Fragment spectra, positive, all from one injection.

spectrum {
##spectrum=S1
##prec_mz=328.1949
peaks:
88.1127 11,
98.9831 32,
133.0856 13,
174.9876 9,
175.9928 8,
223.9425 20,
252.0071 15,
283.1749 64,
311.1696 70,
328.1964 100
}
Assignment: Neutral losses: NH3 to 311.1696, CH3NO to 283.1749. By mass alone: 88.1127 C5H14N+. Elutes at 1056 s.

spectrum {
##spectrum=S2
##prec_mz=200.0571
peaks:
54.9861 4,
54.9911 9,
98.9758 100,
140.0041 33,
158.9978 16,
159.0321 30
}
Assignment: Likely calcium adduct ion: CaC5H15NO3Na+. (p = 0.61). Elutes at 1023 s.

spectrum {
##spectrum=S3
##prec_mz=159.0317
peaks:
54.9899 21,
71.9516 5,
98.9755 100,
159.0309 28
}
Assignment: Reads as inorganic or metal-containing ion. (p = 0.80). Elutes at 1078 s.

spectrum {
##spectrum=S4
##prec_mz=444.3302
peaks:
89.0599 5,
133.0858 5,
175.9242 8,
209.1160 5,
217.9742 5,
315.1822 49 [C16H27O6+],
383.9559 5,
427.3005 34,
427.3203 10,
444.3333 100 [C24H46NO6+ (precursor)]
}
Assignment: Tentatively CC(C)(C)CC(C)(C)c1ccc(OCCOCCOCCOCCOCCO)cc1 (C24H42O6, [M+NH4]+). A better scan would help confirm this. (p = 0.60). Elutes at 1074 s.
Chance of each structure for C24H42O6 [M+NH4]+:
CC(C)(C)CC(C)(C)c1ccc(OCCOCCOCCOCCOCCO)cc1 (60%)
none of these (40%)

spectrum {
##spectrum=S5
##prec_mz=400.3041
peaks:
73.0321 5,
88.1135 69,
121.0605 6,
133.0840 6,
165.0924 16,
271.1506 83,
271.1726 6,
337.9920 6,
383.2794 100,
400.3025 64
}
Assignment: Neutral losses: NH3 to 383.2794. By mass alone: 165.0924 C10H13O2+. Elutes at 1071 s.

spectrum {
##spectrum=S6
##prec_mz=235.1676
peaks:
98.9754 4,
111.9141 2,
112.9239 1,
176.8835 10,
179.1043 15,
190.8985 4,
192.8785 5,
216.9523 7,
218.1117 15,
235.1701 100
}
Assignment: Ion formula C15H23O2+; adduct and structure open. A better scan would help confirm this. Elutes at 1077 s.

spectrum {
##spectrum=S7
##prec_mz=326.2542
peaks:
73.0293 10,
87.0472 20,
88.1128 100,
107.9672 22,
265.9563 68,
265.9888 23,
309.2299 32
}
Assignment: Neutral losses: NH3 to 309.2299. By mass alone: 88.1128 C5H14N+, 73.0293 C3H5O2+. Elutes at 990 s.

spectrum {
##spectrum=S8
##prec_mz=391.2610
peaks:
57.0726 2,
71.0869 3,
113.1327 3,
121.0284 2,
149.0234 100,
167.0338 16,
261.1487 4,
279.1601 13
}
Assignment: Formula candidates: C20H40O5P+ (score 0.13, explains 67%). Elutes at 975 s.

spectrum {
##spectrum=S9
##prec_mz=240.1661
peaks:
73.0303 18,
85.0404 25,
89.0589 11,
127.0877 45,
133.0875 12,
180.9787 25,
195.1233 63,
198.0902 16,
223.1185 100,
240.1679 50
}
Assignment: Unassigned. Elutes at 1168 s.

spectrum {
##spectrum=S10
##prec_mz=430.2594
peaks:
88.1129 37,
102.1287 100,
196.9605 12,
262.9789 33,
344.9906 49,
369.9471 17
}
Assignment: By mass alone: 102.1287 C6H16N+, 88.1129 C5H14N+. Elutes at 1038 s.

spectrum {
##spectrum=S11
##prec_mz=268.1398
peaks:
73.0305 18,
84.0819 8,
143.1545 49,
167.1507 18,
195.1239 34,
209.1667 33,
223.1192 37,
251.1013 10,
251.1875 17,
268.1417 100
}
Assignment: Neutral losses: CH3NO to 223.1192. By mass alone: 84.0819 C5H10N+. Elutes at 1062 s.

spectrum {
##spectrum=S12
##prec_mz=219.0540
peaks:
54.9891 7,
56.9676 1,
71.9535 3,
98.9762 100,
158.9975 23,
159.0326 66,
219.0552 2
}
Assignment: Reads as metal adduct ion. (p = 0.60). Elutes at 1128 s.

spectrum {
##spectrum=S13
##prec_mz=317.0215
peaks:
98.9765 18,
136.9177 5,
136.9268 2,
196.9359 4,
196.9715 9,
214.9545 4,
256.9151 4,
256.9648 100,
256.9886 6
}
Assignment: Reads as inorganic or metal-containing ion. (p = 0.80). Elutes at 1079 s.

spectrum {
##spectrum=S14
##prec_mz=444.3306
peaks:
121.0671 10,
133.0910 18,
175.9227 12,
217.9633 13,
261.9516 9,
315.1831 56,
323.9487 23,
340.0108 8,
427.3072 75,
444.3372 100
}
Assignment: Neutral losses: NH3 to 427.3072. Elutes at 1095 s.

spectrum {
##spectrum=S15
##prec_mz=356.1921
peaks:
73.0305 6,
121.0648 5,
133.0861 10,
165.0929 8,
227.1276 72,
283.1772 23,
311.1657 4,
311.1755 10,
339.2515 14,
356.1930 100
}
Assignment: Formula candidates: C14H30NO9+ (score 0.19, explains 53%). Elutes at 1121 s.

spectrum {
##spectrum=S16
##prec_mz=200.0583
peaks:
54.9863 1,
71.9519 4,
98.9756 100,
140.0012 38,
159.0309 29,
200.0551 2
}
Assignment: Likely calcium adduct ion: CaC7H14NO3+. (p = 0.58). Elutes at 1088 s.

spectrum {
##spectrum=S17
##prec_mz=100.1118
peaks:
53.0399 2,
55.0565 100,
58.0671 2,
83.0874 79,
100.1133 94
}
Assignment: Ion formula probably C6H14N+. A better scan would help confirm this. Elutes at 1088 s.

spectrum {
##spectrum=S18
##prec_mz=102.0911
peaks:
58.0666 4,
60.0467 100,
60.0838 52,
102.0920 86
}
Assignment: Ion formula probably C5H12NO+. Elutes at 1095 s.

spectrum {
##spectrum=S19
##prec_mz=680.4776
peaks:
439.1945 3,
495.2632 20,
551.3281 20 [C34H48O4P+],
607.3924 29 [C38H56O4P+ (loss of C4H11N)],
663.4545 100 [C42H64O4P+ (loss of NH3)],
680.4796 21 [C42H67NO4P+ (precursor)]
}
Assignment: [M+NH4]+ of C42H63O4P, probably Tris(2,4-di-tert-butylphenyl)phosphate, CC(C)(C)c1ccc(OP(=O)(Oc2ccc(C(C)(C)C)cc2C(C)(C)C)Oc2ccc(C(C)(C)C)cc2C(C)(C)C)c(C(C)(C)C)c1. Likely class: Organic phosphoric acids and derivatives. (p = 0.73). Elutes at 1010 s.
Chance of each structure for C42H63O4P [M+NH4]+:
Tris(2,4-di-tert-butylphenyl)phosphate, CC(C)(C)c1ccc(OP(=O)(Oc2ccc(C(C)(C)C)cc2C(C)(C)C)Oc2ccc(C(C)(C)C)cc2C(C)(C)C)c(C(C)(C)C)c1 (73%)
tris(3,5-ditert-butylphenyl) phosphate, CC(C)(C)c1cc(OP(=O)(Oc2cc(C(C)(C)C)cc(C(C)(C)C)c2)Oc2cc(C(C)(C)C)cc(C(C)(C)C)c2)cc(C(C)(C)C)c1 (4%)
none of these (23%)

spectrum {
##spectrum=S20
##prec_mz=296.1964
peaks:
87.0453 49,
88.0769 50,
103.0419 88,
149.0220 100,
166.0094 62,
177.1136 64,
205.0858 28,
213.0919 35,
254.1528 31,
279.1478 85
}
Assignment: By mass alone: 88.0769 C4H10NO+, 87.0453 C4H7O2+. Elutes at 1067 s.

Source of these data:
Method: QTOF positive mode
Run type: pooled QC
Data set: Metabolomics Workbench ST000777 - GNPS - Metabolic Adaptations to Chronic and Acute Exercise in Overweight Adults (ATX-Study) preliminary data
